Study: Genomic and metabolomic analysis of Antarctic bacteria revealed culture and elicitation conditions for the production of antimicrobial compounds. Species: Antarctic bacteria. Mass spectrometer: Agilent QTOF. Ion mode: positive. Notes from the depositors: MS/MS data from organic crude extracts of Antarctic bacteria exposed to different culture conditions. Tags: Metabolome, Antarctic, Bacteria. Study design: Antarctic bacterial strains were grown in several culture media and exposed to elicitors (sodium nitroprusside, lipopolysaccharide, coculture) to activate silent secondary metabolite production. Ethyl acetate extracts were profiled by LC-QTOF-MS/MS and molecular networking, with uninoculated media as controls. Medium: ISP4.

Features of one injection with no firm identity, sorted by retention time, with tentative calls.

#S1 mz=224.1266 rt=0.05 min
51.022 893 C4H3+ loss of C8H15NO3
51.942 66
53.038 236 C4H5+ loss of C8H13NO3
55.931 37
65.038 425 C5H5+ loss of C7H13NO3
72.934 157
77.038 999 C6H5+ loss of C6H13NO3
78.045 176
89.039 111 C7H5+ loss of C5H13NO3
91.055 603 C7H7+ loss of C5H11NO3
102.050 271
103.045 159
129.897 36
132.899 50
The ion is C12H18NO3+. A better scan would help confirm this. Confidence 0.97.

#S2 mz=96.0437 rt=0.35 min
50.016 365
51.022 271 C4H3+ loss of CH3NO
52.017 764 C3H2N+ loss of C2H4O
55.935 999
56.939 41
64.014 341
Tentative composition C5H6NO+. Confidence 0.60.

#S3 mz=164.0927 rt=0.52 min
51.011 100
51.022 128 C4H3+ loss of C3H7N5
52.019 141 C3H2N+ loss of C4H8N4
53.013 337 C2HN2+ loss of C5H9N3
53.025 65
54.020 164
64.970 56
65.012 169 C3HN2+ loss of C4H9N3
66.021 999
67.028 175 C3H3N2+ loss of C4H7N3
68.032 95
69.028 40
77.015 168 C4HN2+ loss of C3H9N3
79.030 88 C4H3N2+ loss of C3H7N3
80.039 53
93.032 46
94.040 126 C4H4N3+ loss of C3H6N2
107.037 44
[M+H]+ of C7H9N5, probably 6-dimethylaminopurine, CN(C)c1ncnc2nc[nH]c12. Confidence 0.87.
Ranked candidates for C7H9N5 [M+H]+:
  87% 6-dimethylaminopurine, CN(C)c1ncnc2nc[nH]c12
  13% not listed

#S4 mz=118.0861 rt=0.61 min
50.015 438
55.934 454
58.065 999 C3H8N+ loss of C2H4O2
59.067 262
72.944 48
90.905 146
92.900 209
Tentative composition C5H12NO2+. Confidence 0.89.

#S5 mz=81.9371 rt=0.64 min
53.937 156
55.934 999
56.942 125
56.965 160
Reads as inorganic or metal-containing ion. Confidence 0.80.

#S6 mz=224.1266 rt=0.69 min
51.022 170 C4H3+ loss of C8H15NO3
55.933 126
60.003 41
60.985 99
65.039 129 C5H5+ loss of C7H13NO3
66.043 55
68.048 100 C4H6N+ loss of C8H12O3
77.017 94
77.038 561 C6H5+ loss of C6H13NO3
78.041 133
91.054 999 C7H7+ loss of C5H11NO3
93.062 54
115.050 66
150.042 84
177.052 131
207.975 85
The ion is C12H18NO3+. A better scan would help confirm this. Confidence 0.98.

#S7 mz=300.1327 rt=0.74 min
51.023 135 C4H3+
65.039 49 C5H5+
77.038 999 C6H5+
78.041 82
91.053 205 C7H7+
92.049 45 C6H6N+
93.057 99
94.065 58 C6H8N+
117.056 42
119.059 79 C7H7N2+ loss of C9H11NO3
C16H18N3O3+; most likely C16H17N3O3 as [M+H]+. No structure assigned. Confidence 0.78.

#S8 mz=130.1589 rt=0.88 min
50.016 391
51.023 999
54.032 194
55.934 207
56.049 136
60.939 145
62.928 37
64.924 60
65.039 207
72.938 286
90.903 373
The ion is C8H20N+. A better scan would help confirm this.

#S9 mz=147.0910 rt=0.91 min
50.014 238
51.022 999 C4H3+ loss of C5H8N2
52.017 51
52.030 71
54.034 49 C3H4N+ loss of C6H7N
66.041 31
69.007 63
75.023 36
77.039 560 C6H5+ phenyl
78.042 163
103.039 113
104.048 30
118.067 59
132.061 88
[M+H]+ of C9H10N2, probably Dimethylbenzimidazole, Cc1cc2nc[nH]c2cc1C. Confidence 0.71.
Ranked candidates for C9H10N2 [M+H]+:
  71% Dimethylbenzimidazole, Cc1cc2nc[nH]c2cc1C
  29% not listed

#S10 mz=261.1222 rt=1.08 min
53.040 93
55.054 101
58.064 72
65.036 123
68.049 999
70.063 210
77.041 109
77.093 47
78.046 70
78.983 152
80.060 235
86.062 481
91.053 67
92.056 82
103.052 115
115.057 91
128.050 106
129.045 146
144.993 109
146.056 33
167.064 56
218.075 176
Tentative composition C14H17N2O3+. A better scan would help confirm this.

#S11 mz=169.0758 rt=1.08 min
51.024 375 C4H3+ loss of C7H6N2
55.052 145
56.964 144
62.011 94
63.022 751 C5H3+ loss of C6H6N2
65.038 999 C5H5+ loss of C6H4N2
67.934 206
74.016 741
75.024 229
76.028 354
77.040 93 C6H5+ loss of C5H4N2
82.938 83
87.020 213
89.038 936 C7H5+ loss of C4H4N2
89.124 374
99.013 37
102.036 106
103.041 123
113.035 440
114.034 205
114.043 204
115.052 725 C9H7+ loss of C2H2N2
127.053 152 C10H7+ loss of CH2N2
138.038 125
139.056 49
140.049 209 C10H6N+ loss of CH3N
166.051 94
[M+H]+ of C11H8N2; best candidate, uncertain: Norharman, c1ccc2c(c1)[nH]c1cnccc12. Confidence 0.51.
Ranked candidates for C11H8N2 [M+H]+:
  51% Norharman, c1ccc2c(c1)[nH]c1cnccc12
  4% C1=Cc2c[nH]c3cccc(c23)C=N1
  45% not listed

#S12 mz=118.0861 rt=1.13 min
50.014 608
51.023 999 C4H3+ loss of CH9NO2
58.064 733 C3H8N+ loss of C2H4O2
The ion is C5H12NO2+. Confidence 0.96.

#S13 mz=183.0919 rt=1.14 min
51.022 141 C4H3+ loss of C8H8N2
52.030 111
53.938 97
54.031 93
55.055 103 C4H7+ loss of C8H4N2
62.019 96
63.022 663 C5H3+ loss of C7H8N2
64.016 81
65.039 999 C5H5+ loss of C7H6N2
74.016 107
75.024 382
76.021 98
76.031 132
77.038 111 C6H5+ loss of C6H6N2
78.042 87
79.030 65 C4H3N2+ loss of C8H8
87.020 111
88.027 126
89.037 904 C7H5+ loss of C5H6N2
90.045 342
101.038 81 C8H5+ loss of C4H6N2
113.041 250
115.053 458 C9H7+ loss of C3H4N2
117.054 132
126.027 179
126.044 196
127.057 143
141.051 183
[M+H]+ of C12H10N2; best candidate, uncertain: Harman, Cc1nccc2c1[nH]c1ccccc12. Confidence 0.51.
Ranked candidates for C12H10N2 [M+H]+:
  51% Harman, Cc1nccc2c1[nH]c1ccccc12
  3% Marinoquinoline A, Cc1nc2ccccc2c2cc[nH]c12
  46% not listed

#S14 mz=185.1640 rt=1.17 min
55.030 225 C2H3N2+ loss of C8H18O
55.053 999 C4H7+ loss of C6H14N2O
56.034 245
58.027 242 C2H4NO+ loss of C8H17N
60.985 182
65.039 920 C5H5+ loss of C5H16N2O
72.936 66
77.036 373
115.054 53
119.072 254
128.048 251
Tentative composition C10H21N2O+. Confidence 0.66.

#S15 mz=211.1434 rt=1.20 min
50.016 54
51.023 746 C4H3+ loss of C7H16N2O2
53.038 108 C4H5+ loss of C7H14N2O2
56.048 79 C3H6N+ loss of C8H13NO2
64.033 151
65.038 100 C5H5+ loss of C6H14N2O2
68.048 69 C4H6N+ loss of C7H13NO2
70.065 999 C4H8N+ loss of C7H11NO2
71.068 123
75.025 88
77.005 110
77.038 735 C6H5+ loss of C5H14N2O2
78.037 86
80.048 84 C5H6N+ loss of C6H13NO2
Tentatively Cyclo(proline-leucine), CC(C)CC1NC(=O)C2CCCN2C1=O or a related isomer (C11H18N2O2, [M+H]+). Confidence 0.50.
Ranked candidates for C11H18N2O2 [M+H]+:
  50% Cyclo(proline-leucine), CC(C)CC1NC(=O)C2CCCN2C1=O
  50% not listed
